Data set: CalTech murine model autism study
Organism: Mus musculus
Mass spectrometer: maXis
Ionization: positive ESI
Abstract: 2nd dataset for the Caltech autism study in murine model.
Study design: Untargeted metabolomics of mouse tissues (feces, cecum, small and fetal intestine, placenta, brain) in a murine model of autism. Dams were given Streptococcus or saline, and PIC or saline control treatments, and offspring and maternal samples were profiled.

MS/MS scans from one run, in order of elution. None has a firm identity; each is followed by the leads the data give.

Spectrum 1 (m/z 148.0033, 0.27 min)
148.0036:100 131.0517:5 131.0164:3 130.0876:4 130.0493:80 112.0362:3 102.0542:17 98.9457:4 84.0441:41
Best ion formula, uncertain: C2H7NNaO3S+.

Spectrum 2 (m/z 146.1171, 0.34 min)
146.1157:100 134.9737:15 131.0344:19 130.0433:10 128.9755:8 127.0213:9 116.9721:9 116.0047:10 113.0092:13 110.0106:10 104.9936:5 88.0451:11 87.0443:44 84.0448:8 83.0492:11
Losses from the precursor: C3H9N to 87.0443. No formula scored well. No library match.

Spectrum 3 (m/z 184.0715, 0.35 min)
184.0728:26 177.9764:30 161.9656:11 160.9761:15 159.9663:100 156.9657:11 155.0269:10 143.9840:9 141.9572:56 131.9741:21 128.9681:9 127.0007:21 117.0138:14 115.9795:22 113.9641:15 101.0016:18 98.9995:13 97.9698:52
Ion formula C5H15NO4P+; adduct and structure open. A better scan would help confirm this. Much of the strong signal is not assigned to this ion.

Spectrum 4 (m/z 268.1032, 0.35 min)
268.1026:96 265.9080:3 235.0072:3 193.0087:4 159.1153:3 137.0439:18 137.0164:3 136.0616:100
C10H14N5O4+; most likely C10H13N5O4 as [M+H]+. No structure assigned. Class: Purine nucleosides.
Chance of each structure for C10H13N5O4 [M+H]+: Adenosine, Nc1ncnc2c1ncn2C1OC(CO)C(O)C1O 0.24; 2-(6-aminopurin-9-yl)-5-methoxyoxolane-3,4-diol, COC1OC(n2cnc3c(N)ncnc32)C(O)C1O 0.15; 2-(hydroxymethyl)-5-(2-imino-1H-purin-9-yl)oxolane-3,4-diol, N=c1nc2c(c[nH]1)ncn2C1OC(CO)C(O)C1O 0.04; none of these 0.57
Assigned peaks: 268.1026: C10H14N5O4+ (precursor); 136.0616: C5H6N5+

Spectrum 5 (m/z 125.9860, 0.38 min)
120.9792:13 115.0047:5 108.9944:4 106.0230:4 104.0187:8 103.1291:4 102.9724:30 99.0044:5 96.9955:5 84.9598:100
Probably not a sample metabolite as such: calcium adduct ion, CaC3H4NO2+.

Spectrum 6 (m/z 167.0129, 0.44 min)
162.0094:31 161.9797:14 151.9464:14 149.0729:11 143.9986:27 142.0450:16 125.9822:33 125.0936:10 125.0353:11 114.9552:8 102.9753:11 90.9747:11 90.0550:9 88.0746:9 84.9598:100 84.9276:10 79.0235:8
Probably not a sample metabolite as such: manganese adduct ion, MnC6H10NO+.

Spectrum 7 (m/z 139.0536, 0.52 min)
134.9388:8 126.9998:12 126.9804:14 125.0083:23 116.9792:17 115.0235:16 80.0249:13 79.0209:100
C3H11N2O2S+; most likely C3H10N2O2S as [M+H]+. No structure assigned. A better scan would help confirm this.
Assigned peaks: 79.0209: C2H7OS+ (loss of CH4N2O)

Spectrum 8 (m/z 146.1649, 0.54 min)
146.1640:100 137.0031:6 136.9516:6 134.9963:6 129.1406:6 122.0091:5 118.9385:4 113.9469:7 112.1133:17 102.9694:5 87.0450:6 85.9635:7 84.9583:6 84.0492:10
Best ion formula, uncertain: C7H20N3+.

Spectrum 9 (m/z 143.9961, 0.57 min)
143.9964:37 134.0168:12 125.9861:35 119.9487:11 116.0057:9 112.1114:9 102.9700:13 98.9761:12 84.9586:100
Reads as inorganic or metal-containing ion.

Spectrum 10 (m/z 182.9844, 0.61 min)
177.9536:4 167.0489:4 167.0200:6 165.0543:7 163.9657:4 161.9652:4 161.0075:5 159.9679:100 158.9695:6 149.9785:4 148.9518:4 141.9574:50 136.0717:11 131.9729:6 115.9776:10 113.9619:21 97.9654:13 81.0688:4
Reads as inorganic or metal-containing ion.

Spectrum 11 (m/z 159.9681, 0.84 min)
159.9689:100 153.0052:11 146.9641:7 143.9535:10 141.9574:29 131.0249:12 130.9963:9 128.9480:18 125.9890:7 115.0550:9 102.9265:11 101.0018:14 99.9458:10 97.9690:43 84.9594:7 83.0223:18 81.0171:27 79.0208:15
Reads as inorganic or metal-containing ion. A better scan would help confirm this.

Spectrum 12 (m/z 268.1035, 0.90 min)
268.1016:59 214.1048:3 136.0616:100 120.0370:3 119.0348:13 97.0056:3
[M+H]+ of C10H13N5O4; a weak lead is Adenosine, Nc1ncnc2c1ncn2C1OC(CO)C(O)C1O or something close to it. Class: Purine nucleosides. A better scan would help confirm this.
Chance of each structure for C10H13N5O4 [M+H]+: Adenosine, Nc1ncnc2c1ncn2C1OC(CO)C(O)C1O 0.20; 2-(6-aminopurin-9-yl)-5-methoxyoxolane-3,4-diol, COC1OC(n2cnc3c(N)ncnc32)C(O)C1O 0.12; none of these 0.68
Assigned peaks: 268.1016: C10H14N5O4+ (precursor); 136.0616: C5H6N5+

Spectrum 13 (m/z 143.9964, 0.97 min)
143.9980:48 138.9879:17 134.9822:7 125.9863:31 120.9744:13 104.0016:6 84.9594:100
Reads as inorganic or metal-containing ion.

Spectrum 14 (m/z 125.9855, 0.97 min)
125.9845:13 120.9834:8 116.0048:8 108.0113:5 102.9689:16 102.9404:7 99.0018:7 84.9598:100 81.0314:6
Probably not a sample metabolite as such: calcium adduct ion, CaC3H4NO2+.

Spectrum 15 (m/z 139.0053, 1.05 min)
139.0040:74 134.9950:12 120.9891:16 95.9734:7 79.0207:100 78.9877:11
Formula candidates: C3H7O4S+ (43% of fragment height). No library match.

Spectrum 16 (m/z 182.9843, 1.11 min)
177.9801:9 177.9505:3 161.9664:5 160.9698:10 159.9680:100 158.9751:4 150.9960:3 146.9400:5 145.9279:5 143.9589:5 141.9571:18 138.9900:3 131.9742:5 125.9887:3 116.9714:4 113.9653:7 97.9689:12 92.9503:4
Reads as inorganic or metal-containing ion.

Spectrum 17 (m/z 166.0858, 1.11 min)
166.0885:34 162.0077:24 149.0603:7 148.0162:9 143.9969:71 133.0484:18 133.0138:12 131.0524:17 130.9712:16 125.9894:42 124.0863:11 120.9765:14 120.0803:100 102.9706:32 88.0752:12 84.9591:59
[M+H]+ of C9H11NO2, probably Phenylalanine, NC(Cc1ccccc1)C(=O)O. Much of the strong signal is not assigned to this ion.

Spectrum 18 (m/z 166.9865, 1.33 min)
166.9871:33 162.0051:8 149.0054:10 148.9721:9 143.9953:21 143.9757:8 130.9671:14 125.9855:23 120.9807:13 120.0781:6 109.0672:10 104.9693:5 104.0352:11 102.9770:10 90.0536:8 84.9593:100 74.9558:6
Reads as inorganic or metal-containing ion.

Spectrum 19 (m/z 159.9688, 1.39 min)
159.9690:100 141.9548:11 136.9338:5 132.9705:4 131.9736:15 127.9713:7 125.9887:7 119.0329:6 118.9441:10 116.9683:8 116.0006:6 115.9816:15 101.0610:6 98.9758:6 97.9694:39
Best ion formula, uncertain: C4H2NO4S+. A better scan would help confirm this.

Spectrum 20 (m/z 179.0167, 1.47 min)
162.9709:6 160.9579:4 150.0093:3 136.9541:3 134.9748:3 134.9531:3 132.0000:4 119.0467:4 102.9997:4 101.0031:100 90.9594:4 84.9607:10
Best ion formula, uncertain: C4H12NaO2S2+. A better scan would help confirm this.
Assigned peaks: 101.0031: C2H6NaOS+ (loss of C2H6OS)

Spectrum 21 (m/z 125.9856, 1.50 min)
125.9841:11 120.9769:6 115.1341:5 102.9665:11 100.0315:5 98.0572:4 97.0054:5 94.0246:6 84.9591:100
Probably not a sample metabolite as such: calcium adduct ion, CaC3H4NO2+. A better scan would help confirm this.

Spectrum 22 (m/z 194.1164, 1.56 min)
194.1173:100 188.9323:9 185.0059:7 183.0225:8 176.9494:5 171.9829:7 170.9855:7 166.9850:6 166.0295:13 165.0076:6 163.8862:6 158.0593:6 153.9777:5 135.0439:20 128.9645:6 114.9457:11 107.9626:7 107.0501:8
Ion formula C11H16NO2+; adduct and structure open. A better scan would help confirm this.

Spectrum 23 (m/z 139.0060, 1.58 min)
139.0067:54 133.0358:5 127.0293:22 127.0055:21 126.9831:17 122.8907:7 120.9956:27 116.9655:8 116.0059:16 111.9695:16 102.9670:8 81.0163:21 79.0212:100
C3H7O4S+; most likely C3H6O4S as [M+H]+. No structure assigned.
Assigned peaks: 139.0067: C3H7O4S+ (precursor); 120.9956: C3H5O3S+ (loss of H2O)

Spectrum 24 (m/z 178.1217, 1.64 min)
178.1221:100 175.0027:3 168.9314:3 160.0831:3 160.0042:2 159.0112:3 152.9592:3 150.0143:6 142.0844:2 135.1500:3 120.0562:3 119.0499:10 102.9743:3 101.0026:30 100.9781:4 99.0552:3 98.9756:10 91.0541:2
Best ion formula, uncertain: C11H16NO+. A better scan would help confirm this.

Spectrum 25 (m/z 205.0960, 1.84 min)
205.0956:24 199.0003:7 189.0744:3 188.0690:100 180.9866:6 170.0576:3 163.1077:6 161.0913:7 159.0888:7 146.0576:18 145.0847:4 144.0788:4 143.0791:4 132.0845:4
[M+H]+ of C11H12N2O2; best candidate, uncertain: 2-(1H-indol-3-ylmethylamino)acetic acid, O=C(O)CNCc1c[nH]c2ccccc12. A better scan would help confirm this.
Chance of each structure for C11H12N2O2 [M+H]+: 2-(1H-indol-3-ylmethylamino)acetic acid, O=C(O)CNCc1c[nH]c2ccccc12 0.50; Tryptophan, NC(Cc1c[nH]c2ccccc12)C(=O)O 0.09; none of these 0.41
Assigned peaks: 205.0956: C11H13N2O2+ (precursor); 188.0690: C11H10NO2+ (loss of NH3)
